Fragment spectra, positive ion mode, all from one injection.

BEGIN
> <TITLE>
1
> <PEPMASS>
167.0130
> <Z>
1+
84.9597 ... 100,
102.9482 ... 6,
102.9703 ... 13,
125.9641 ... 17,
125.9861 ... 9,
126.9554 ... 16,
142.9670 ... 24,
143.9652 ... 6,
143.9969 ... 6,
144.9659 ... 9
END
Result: Likely inorganic or metal-containing ion. Confidence 0.80. RT = 13.1 min

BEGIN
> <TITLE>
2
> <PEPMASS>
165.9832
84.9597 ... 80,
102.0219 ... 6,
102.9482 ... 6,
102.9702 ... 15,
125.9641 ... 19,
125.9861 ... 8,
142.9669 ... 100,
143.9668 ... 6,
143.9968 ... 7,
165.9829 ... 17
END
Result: Likely inorganic or metal-containing ion. Confidence 0.80. RT = 13.1 min

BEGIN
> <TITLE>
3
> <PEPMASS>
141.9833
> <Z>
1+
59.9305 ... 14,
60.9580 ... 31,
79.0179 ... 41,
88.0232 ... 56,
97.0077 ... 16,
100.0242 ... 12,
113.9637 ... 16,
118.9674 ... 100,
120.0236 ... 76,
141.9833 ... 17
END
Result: Likely inorganic or metal-containing ion. A better scan would help confirm this. Confidence 0.78. RT = 13.1 min

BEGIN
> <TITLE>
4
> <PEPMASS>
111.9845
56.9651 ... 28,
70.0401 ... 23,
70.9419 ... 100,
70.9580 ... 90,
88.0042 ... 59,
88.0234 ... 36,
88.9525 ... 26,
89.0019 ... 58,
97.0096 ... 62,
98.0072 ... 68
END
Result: No confident match or formula. RT = 13.1 min

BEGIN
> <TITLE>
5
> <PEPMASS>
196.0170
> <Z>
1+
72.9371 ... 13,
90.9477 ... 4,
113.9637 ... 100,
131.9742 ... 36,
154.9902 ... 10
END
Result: Likely inorganic or metal-containing ion. Confidence 0.80. RT = 13.1 min

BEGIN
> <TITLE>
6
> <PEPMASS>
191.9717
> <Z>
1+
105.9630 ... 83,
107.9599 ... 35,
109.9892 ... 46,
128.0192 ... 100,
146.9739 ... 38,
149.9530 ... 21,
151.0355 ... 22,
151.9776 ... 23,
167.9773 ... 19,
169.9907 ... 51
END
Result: Likely inorganic or metal-containing ion. A better scan would help confirm this. Confidence 0.78. RT = 13.1 min

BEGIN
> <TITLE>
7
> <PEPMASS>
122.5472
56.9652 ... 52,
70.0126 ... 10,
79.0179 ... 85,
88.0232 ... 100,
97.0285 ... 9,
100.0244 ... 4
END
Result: No annotation. RT = 13.1 min

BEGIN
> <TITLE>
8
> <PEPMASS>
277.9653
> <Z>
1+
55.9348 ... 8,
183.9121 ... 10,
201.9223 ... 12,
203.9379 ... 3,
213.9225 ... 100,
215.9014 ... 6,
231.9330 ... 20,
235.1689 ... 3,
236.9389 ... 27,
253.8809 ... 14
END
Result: Likely inorganic or metal-containing ion. Confidence 0.80. RT = 13.1 min

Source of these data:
MS platform: Q Exactive
Run type: blank
Method: LC-MS/MS, Q Exactive, DDA
Dataset: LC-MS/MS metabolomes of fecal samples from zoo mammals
